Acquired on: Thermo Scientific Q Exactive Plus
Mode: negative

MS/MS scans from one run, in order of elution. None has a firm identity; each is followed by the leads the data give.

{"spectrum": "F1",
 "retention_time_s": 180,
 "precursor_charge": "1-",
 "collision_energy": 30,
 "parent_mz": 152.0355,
 "peakList": {"108.0455": [10000, "C6H6NO-"],"152.0355": [2372, "C7H6NO3- (precursor)"],"69.3699": 1182,"97.4374": 925,"61.3656": 692,"87.1136": 582,"69.3730": 536}}
Annotation: C7H6NO3-; most likely C7H7NO3 as [M-H]-. No structure assigned. This scan alone may not settle the call.
Chance of each structure for C7H7NO3 [M-H]-: 3-amino-5-hydroxybenzoic acid, Nc1cc(O)cc(C(=O)O)c1, p=27%; 1-Methyl-6-oxo-1,6-dihydropyridine-3-carboxylic acid, Cn1cc(C(=O)O)ccc1=O, p=4%; other, p=69%

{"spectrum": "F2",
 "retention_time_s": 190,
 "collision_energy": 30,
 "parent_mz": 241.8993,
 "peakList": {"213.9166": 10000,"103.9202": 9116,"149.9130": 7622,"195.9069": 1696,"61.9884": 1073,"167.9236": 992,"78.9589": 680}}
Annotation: Reads as inorganic or metal-containing ion.

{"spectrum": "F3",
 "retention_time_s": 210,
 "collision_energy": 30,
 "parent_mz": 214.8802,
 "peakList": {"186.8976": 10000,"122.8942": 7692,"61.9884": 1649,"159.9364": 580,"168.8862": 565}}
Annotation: Reads as inorganic or metal-containing ion.

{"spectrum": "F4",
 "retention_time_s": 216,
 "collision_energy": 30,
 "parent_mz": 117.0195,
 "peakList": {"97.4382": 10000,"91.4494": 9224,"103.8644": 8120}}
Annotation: Ion formula probably C4H5O4-. Possibly formed in the source. Much of the strong signal is not assigned to this ion. The spectrum may be mixed.

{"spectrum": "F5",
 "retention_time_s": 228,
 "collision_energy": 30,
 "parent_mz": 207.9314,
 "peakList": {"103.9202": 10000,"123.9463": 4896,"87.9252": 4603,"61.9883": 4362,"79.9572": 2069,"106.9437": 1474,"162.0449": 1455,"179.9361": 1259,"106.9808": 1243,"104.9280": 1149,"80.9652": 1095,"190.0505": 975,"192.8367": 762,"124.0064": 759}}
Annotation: Reads as inorganic or metal-containing ion.

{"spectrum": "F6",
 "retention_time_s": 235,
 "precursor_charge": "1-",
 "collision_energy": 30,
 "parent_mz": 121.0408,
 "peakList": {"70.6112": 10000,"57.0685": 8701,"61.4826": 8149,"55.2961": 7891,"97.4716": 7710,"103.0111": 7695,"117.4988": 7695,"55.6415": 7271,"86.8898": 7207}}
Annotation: The ion is C6H5N2O-. Much of the strong signal is not assigned to this ion.

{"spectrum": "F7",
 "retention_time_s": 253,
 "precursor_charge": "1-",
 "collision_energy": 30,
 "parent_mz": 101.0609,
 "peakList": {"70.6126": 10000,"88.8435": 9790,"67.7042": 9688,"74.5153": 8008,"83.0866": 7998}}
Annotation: The ion is C5H9O2-. Possibly formed in the source. Much of the strong signal is not assigned to this ion.

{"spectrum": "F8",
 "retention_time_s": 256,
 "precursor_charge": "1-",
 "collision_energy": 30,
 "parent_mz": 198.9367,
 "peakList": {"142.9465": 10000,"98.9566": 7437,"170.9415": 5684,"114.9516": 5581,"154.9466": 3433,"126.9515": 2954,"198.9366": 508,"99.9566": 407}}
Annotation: Reads as inorganic or metal-containing ion.

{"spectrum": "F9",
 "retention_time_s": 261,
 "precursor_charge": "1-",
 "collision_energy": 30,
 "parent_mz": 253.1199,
 "peakList": {"253.1194": [10000, "C12H17N2O4- (precursor)"],"124.0405": [1649, "C6H6NO2-"],"103.9204": 1395,"61.9883": 1193,"166.0750": [1087, "C8H10N2O2-•"],"179.0833": [916, "C9H11N2O2-"],"194.0704": [504, "C9H10N2O3-•"],"117.8395": 407}}
Annotation: Ion formula probably C12H17N2O4-.

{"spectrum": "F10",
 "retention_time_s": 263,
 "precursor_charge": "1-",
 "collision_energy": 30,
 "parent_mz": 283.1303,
 "peakList": {"239.1038": [10000, "C11H15N2O4-"],"283.1305": [5854, "C13H19N2O5- (precursor)"],"206.0699": [4119, "C10H10N2O3-•"],"221.0939": [1394, "C11H13N2O3-"],"240.1077": 574,"207.0759": 483,"61.9882": 413}}
Annotation: Ion formula probably C13H19N2O5-. This ion alone may not settle the call.

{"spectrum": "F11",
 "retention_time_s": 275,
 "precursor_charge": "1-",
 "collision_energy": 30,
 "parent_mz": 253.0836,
 "peakList": {"94.0298": [10000, "C5H4NO-"],"253.0838": [7686, "C11H13N2O5- (precursor)"],"166.0748": [6055, "C8H10N2O2-•"],"179.0828": [3440, "C9H11N2O2-"],"209.0934": [3230, "C10H13N2O3-"],"103.9202": 1682,"194.0699": [1621, "C9H10N2O3-•"],"193.0629": 1323,"151.0880": [975, "C8H11N2O-"],"61.9884": 833,"209.0579": 720,"136.0646": 599}}
Annotation: The ion is C11H13N2O5-. Likely class: Carboxylic acids and derivatives. This scan alone may not settle the call.

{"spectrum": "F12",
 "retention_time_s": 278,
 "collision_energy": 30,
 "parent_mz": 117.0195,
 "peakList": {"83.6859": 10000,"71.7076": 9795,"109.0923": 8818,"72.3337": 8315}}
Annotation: Ion formula probably C4H5O4-. Possibly formed in the source. Much of the strong signal is not assigned to this ion. The spectrum may be mixed.

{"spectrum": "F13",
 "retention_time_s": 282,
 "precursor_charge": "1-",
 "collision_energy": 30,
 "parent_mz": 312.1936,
 "peakList": {"154.0623": [10000, "C6H8N3O2-"],"312.1936": [4148, "C15H26N3O4- (precursor)"],"212.1043": [1913, "C9H14N3O3-"],"137.0358": [496, "C6H5N2O2-"]}}
Annotation: C15H26N3O4-; most likely C15H27N3O4 as [M-H]-. No structure assigned.
Chance of each structure for C15H27N3O4 [M-H]-: CCCCCC(O)C(CCO)n1cnc(CC(N)C(=O)O)c1 (in silico), p=23%; other, p=77%

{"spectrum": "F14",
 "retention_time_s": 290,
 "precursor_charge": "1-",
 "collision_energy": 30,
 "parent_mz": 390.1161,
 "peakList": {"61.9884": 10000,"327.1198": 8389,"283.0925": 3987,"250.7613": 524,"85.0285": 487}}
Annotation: Candidate ion formulas, none certain: C14H20N3O10-, score 0.60. Assuming C14H20N3O10-: assigned ions: 283.0925 C12H15N2O6-, 85.0285 C4H5O2-. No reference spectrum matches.

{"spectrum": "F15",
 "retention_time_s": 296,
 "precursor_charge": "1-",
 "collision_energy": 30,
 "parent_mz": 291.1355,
 "peakList": {"142.0663": [10000, "C10H8N-"],"186.0559": [9463, "C11H8NO2-"],"62.9702": 916,"51.9010": 840,"222.9548": 839,"133.9919": 795}}
Annotation: Ion formula probably C15H19N2O4-.
